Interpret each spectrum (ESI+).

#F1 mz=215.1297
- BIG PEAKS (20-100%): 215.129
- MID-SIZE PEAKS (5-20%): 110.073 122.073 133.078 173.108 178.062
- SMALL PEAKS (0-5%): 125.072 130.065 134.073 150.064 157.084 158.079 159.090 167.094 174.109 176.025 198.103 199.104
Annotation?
The ion is C12H15N4+. This scan alone may not settle the call. Elutes at 162 s.

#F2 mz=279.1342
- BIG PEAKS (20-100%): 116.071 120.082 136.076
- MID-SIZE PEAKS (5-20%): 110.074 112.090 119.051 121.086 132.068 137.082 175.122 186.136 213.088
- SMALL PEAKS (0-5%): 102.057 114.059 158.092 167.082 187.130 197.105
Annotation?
Tentatively tyrosyl-proline, NC(Cc1ccc(O)cc1)C(=O)N1CCCC1C(=O)O or a related isomer (C14H18N2O4, [M+H]+). Class: Carboxylic acids and derivatives. Estimated probability 0.51. Elutes at 179 s.
Ranked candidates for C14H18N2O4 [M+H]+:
- tyrosyl-proline, NC(Cc1ccc(O)cc1)C(=O)N1CCCC1C(=O)O, p=51%
- other, p=49%
Peak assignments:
- 116.071: C5H10NO2+ (loss of C9H9NO2)
- 136.076: C8H10NO+ (loss of C6H9NO3)
- 167.082: C8H11N2O2+ (loss of C6H8O2)
- 213.088: C9H13N2O4+ (loss of C5H6)

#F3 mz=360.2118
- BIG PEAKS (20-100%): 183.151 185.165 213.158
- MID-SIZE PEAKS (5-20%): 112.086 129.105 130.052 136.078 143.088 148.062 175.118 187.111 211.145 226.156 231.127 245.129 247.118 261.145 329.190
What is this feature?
C16H30N3O6+; most likely C16H29N3O6 as [M+H]+. No structure assigned. Estimated probability 0.76. Elutes at 169 s.
Peak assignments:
- 130.052: C8H6N2+•
- 148.062: C5H10NO4+
- 185.165: C10H21N2O+ (loss of C6H9NO5)
- 187.111: C13H15O+ (loss of C3H15N3O5)
- 211.145: C11H19N2O2+ (loss of C5H11NO4)
- 226.156: C11H20N3O2+ (loss of C5H10O4)
- 245.129: C14H17N2O2+ (loss of C2H13NO4)
- 247.118: C11H19O6+ (loss of C5H11N3)
- 261.145: C11H21N2O5+ (loss of C5H9NO)

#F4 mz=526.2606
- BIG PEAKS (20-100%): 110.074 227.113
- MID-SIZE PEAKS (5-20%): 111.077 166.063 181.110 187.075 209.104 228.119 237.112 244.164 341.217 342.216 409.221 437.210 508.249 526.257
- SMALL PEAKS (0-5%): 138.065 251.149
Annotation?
Tentatively CC(C)CC(NC(=O)CNC(=O)C(N)CCC(=O)O)C(=O)NC(Cc1cnc[nH]1)C(=O)NC(C)C(=O)O or a related isomer (C22H35N7O8, [M+H]+). Class: Polypeptides. Estimated probability 0.52. Elutes at 158 s.
Ranked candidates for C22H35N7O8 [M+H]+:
- CC(C)CC(NC(=O)CNC(=O)C(N)CCC(=O)O)C(=O)NC(Cc1cnc[nH]1)C(=O)NC(C)C(=O)O, p=24%
- CCC(C)C(NC(=O)CNC(=O)C(N)CCC(=O)O)C(=O)NC(Cc1cnc[nH]1)C(=O)NC(C)C(=O)O (in silico), p=3%
- other, p=73%
Peak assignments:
- 209.104: C9H13N4O2+
- 237.112: C13H17O4+
- 251.149: C11H23O6+
- 409.221: C18H29N6O5+ (loss of C4H7NO3)

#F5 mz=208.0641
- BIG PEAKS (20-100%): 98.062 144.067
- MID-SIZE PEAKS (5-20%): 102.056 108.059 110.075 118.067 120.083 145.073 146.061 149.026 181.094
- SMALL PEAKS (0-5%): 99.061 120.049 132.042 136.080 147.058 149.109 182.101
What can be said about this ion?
The ion is C7H14NO4S+. This scan alone may not settle the call. Some main peaks are unassigned, so the spectrum may be mixed. Elutes at 156 s.

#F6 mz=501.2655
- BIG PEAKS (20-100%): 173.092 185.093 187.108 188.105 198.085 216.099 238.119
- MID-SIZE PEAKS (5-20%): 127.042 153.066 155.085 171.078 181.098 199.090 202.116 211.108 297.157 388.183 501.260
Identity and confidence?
Ion formula probably C21H37N6O8+. Estimated probability 0.55. Elutes at 173 s.
Peak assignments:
- 127.042: C9H5N+•
- 153.066: C7H9N2O2+
- 155.085: C12H11+
- 173.092: C7H13N2O3+
- 181.098: C9H13N2O2+
- 185.093: C8H13N2O3+
- 187.108: C8H15N2O3+
- 211.108: C10H15N2O3+
- 216.099: C8H14N3O4+
- 238.119: C11H16N3O3+
- 297.157: C13H21N4O4+
- 388.183: C15H26N5O7+ (loss of C6H11NO)

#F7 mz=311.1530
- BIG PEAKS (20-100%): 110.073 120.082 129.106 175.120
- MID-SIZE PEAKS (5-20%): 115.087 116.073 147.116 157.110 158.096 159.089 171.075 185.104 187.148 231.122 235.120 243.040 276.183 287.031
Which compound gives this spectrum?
Low-mass fragments fit 158.096 C11H12N+, 147.116 C11H15+, 120.082 C8H10N+, 115.087 C5H11N2O+. Commonly read as 120.082 (phenylalanine immonium), though other structures fit. Elutes at 183 s.

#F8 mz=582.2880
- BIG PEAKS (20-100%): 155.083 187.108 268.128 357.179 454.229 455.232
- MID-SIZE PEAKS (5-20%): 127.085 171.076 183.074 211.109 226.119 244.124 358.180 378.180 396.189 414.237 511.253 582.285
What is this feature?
C25H40N7O9+; most likely C25H39N7O9 as [M+H]+. No structure assigned. Estimated probability 0.75. Elutes at 147 s.
Ranked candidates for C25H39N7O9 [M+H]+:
- CC(N)C(=O)NCC(=O)N1CCCC1C(=O)N1CC(O)CC1C(=O)NCC(=O)N1CCCC1C(=O)NC(C)C(=O)O (in silico), p=16%
- other, p=84%
Peak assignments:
- 171.076: C7H11N2O3+
- 187.108: C8H15N2O3+
- 211.109: C10H15N2O3+
- 226.119: C10H16N3O3+
- 244.124: C19H16+•
- 378.180: C22H24N3O3+
- 396.189: C17H26N5O6+ (loss of C8H14N2O3)
- 511.253: C22H35N6O8+ (loss of C3H5NO)
- 582.285: precursor

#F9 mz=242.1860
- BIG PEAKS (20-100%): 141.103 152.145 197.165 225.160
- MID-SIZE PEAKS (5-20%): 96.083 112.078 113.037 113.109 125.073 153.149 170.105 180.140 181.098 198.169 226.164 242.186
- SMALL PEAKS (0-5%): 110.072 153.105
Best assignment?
The ion is C12H24N3O2+. This scan alone may not settle the call. Estimated probability 0.90. Elutes at 143 s.
Ranked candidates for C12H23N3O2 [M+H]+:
- 3-(4-aminobutyl)-6-(2-methylpropyl)piperazine-2,5-dione, CC(C)CC1NC(=O)C(CCCCN)NC1=O, p=33%
- 3-(4-aminobutyl)-6-[(2S)-butan-2-yl]piperazine-2,5-dione, CCC(C)C1NC(=O)C(CCCCN)NC1=O (in silico), p=8%
- other, p=59%
Peak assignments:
- 110.072: C5H8N3+ (loss of C7H16O2)
- 141.103: C7H13N2O+ (loss of C5H11NO)
- 152.145: C10H18N+ (loss of C2H6N2O2)
- 197.165: C11H21N2O+ (loss of CH3NO)
- 225.160: C12H21N2O2+ (loss of NH3)
- 242.186: precursor

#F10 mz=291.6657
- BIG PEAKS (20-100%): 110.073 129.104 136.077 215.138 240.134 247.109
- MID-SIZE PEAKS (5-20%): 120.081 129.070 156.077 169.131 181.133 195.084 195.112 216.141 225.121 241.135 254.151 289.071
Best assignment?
Not annotated. Elutes at 185 s.

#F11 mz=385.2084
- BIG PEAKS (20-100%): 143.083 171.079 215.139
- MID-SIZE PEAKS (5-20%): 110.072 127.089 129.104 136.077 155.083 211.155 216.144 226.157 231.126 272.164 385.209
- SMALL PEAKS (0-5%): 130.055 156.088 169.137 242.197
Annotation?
Ion formula probably C17H29N4O6+. Estimated probability 0.56. Elutes at 170 s.
Peak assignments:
- 110.072: C5H8N3+
- 136.077: C8H10NO+
- 155.083: C7H11N2O2+
- 171.079: C10H9N3+•
- 211.155: C10H19N4O+ (loss of C7H10O5)
- 215.139: C10H19N2O3+ (loss of C7H10N2O3)
- 231.126: C14H17NO2+•
- 272.164: C15H20N4O+•
- 385.209: precursor

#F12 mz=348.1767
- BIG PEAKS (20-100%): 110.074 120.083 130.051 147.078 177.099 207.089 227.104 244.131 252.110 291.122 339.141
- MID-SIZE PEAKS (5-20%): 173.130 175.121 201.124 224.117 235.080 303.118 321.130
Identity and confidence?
Unassigned. Elutes at 169 s.

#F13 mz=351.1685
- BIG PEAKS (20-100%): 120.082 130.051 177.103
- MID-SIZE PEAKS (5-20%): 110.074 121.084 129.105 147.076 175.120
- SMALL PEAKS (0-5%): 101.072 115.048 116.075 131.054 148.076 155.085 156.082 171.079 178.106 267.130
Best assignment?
Tentatively Gly-Phe-Gln, NCC(=O)NC(Cc1ccccc1)C(=O)NC(CCC(N)=O)C(=O)O or a related isomer (C16H22N4O5, [M+H]+). Estimated probability 0.68. Elutes at 164 s.
Ranked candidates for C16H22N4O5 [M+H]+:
- Gly-Phe-Gln, NCC(=O)NC(Cc1ccccc1)C(=O)NC(CCC(N)=O)C(=O)O, p=68%
- other, p=32%
Peak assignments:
- 101.072: C4H9N2O+
- 120.082: C8H10N+
- 130.051: C5H8NO3+
- 147.076: C5H11N2O3+
- 148.076: C9H10NO+
- 175.120: C6H15N4O2+ (loss of C10H8O3)
- 177.103: C10H13N2O+ (loss of C6H10N2O4)

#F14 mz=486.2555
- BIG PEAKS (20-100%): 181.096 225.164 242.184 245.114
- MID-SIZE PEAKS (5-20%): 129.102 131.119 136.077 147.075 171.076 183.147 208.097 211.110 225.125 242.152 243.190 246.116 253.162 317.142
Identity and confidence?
C21H36N5O8+; most likely C21H35N5O8 as [M+H]+. No structure assigned. This scan alone may not settle the call. Estimated probability 0.92. Elutes at 174 s.
Ranked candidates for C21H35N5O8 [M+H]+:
- CC(C)CC(N)C(=O)NC(CCC(N)=O)C(=O)N1CCCC1C(=O)NC(CCC(=O)O)C(=O)O (in silico), p=9%
- CCC(C)C(N)C(=O)NC(CCC(N)=O)C(=O)N1CCCC1C(=O)NC(CCC(=O)O)C(=O)O (in silico), p=6%
- other, p=85%
Peak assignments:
- 129.102: C6H13N2O+
- 208.097: C11H14NO3+
- 225.125: C11H17N2O3+
- 225.164: C17H21+
- 245.114: C10H17N2O5+

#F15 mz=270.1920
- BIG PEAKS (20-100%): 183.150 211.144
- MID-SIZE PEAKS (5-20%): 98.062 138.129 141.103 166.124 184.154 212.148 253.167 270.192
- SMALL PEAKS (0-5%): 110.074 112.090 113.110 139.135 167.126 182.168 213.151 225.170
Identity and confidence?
Tentatively cyclo(L-Leu-Arg), CC(C)CC1NC(=O)C(CCCNC(=N)N)NC1=O or a related isomer (C12H23N5O2, [M+H]+). Class: Carboxylic acids and derivatives. This scan alone may not settle the call. Estimated probability 0.51. Elutes at 184 s.
Ranked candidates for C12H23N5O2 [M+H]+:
- cyclo(L-Leu-Arg), CC(C)CC1NC(=O)C(CCCNC(=N)N)NC1=O, p=39%
- CCC(C)C1NC(=O)C(CCCNC(=N)N)NC1=O (in silico), p=6%
- other, p=55%
Peak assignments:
- 141.103: C7H13N2O+ (loss of C5H11N3O)
- 183.150: C10H19N2O+ (loss of C2H5N3O)
- 211.144: C11H19N2O2+ (loss of CH5N3)
- 253.167: C12H21N4O2+ (loss of NH3)
- 270.192: precursor

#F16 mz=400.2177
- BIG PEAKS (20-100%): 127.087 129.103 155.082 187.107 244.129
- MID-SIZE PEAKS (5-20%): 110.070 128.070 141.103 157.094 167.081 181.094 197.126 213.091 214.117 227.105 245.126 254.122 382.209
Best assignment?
C17H30N5O6+; most likely C17H29N5O6 as [M+H]+. No structure assigned. Class: Polypeptides. Estimated probability 0.87. Elutes at 178 s.
Peak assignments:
- 127.087: C6H11N2O+
- 128.070: C6H10NO2+
- 129.103: C6H13N2O+
- 141.103: C7H13N2O+
- 155.082: C7H11N2O2+
- 167.081: C8H11N2O2+
- 181.094: C4H13N4O4+
- 187.107: C8H15N2O3+
- 213.091: C14H13O2+ (loss of C3H17N5O4)
- 244.129: C10H18N3O4+ (loss of C7H12N2O2)
- 382.209: C17H28N5O5+ (loss of H2O)

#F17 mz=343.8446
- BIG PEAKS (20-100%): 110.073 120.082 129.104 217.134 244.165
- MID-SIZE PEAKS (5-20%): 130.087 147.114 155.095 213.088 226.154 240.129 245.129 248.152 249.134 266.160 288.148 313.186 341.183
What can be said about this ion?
Low-mass fragments fit 130.087 C6H12NO2+, 120.082 C8H10N+. Commonly read as 120.082 (phenylalanine immonium), though other structures fit. Elutes at 161 s.

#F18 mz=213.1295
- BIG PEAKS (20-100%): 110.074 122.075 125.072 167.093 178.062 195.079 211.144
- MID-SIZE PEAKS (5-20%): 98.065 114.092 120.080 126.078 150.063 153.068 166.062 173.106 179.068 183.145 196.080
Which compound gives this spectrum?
No annotation. Elutes at 165 s.

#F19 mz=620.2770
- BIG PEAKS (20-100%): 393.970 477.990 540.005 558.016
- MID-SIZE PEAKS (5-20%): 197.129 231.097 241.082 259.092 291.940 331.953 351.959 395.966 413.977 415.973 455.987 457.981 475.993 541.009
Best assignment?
The ion is C25H42N5O13+. This scan alone may not settle the call. Some main peaks are unassigned, so the spectrum may be mixed. Elutes at 173 s.

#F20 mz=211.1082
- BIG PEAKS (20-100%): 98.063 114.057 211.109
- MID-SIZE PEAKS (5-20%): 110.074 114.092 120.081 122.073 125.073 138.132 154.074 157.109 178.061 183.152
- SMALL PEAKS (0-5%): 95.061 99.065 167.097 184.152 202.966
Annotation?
Ion formula probably C10H15N2O3+. This scan alone may not settle the call. Elutes at 171 s.

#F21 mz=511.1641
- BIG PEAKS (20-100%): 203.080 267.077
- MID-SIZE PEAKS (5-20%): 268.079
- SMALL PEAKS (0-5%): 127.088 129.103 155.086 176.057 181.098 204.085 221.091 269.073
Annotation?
Ion formula probably C20H32N4NaO6S2+. Class: Carboxylic acids and derivatives. Estimated probability 0.88. Elutes at 176 s.
Peak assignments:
- 203.080: C9H12N2NaO2+

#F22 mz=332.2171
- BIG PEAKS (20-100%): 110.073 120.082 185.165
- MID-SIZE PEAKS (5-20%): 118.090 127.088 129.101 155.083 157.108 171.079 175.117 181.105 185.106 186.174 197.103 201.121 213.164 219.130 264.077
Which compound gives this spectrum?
Ion formula probably C15H30N3O5+. This scan alone may not settle the call. Estimated probability 0.81. Elutes at 183 s.
Ranked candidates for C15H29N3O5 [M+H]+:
- Leu-Val-Thr, CC(C)CC(N)C(=O)NC(C(=O)NC(C(=O)O)C(C)O)C(C)C, p=10%
- Val-Ile-Thr, CCC(C)C(NC(=O)C(N)C(C)C)C(=O)NC(C(=O)O)C(C)O, p=3%
- Val-Leu-Thr, CC(C)CC(NC(=O)C(N)C(C)C)C(=O)NC(C(=O)O)C(C)O, p=3%
- other, p=84%
Peak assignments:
- 120.082: C8H10N+
- 171.079: C10H9N3+•
- 185.165: C10H21N2O+ (loss of C5H9NO4)

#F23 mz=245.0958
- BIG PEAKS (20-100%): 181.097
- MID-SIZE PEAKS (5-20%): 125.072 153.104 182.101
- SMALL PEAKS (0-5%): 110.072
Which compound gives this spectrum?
Tentatively Cyclo(L-Pro-OMet), C[S+]([O-])CCC1NC(=O)C2CCCN2C1=O or a related isomer (C10H16N2O3S, [M+H]+). Class: Carboxylic acids and derivatives. Estimated probability 0.63. Elutes at 174 s.
Ranked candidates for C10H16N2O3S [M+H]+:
- Cyclo(L-Pro-OMet), C[S+]([O-])CCC1NC(=O)C2CCCN2C1=O, p=63%
- other, p=37%
Peak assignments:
- 181.097: C9H13N2O2+ (loss of CH4OS)

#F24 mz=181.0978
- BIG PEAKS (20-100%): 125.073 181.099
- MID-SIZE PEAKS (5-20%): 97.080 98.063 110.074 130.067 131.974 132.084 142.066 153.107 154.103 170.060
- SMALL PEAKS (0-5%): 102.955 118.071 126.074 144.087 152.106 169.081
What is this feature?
Ion formula probably C9H13N2O2+. This scan alone may not settle the call. Elutes at 175 s.

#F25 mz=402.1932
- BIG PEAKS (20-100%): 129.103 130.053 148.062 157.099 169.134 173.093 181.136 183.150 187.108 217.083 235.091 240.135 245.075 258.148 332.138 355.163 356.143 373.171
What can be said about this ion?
Low-mass fragments fit 129.103 C6H13N2O+. Elutes at 160 s.

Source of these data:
Sample origin: Cutibacterium acnes
Acquired on: maXis
Preparation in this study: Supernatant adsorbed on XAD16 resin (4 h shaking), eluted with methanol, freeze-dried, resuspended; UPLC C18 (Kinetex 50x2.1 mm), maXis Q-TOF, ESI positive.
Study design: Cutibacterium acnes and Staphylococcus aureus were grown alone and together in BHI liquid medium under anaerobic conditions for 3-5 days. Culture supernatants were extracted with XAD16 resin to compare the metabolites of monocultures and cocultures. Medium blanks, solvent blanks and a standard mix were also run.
Run details: setting: anaerobic culture; material: culture supernatant XAD16 extract; treatment: monoculture; medium: BHI liquid medium; method: C18 reversed phase, ESI positive, maXis Q-TOF; strain: KPA171202
Dataset: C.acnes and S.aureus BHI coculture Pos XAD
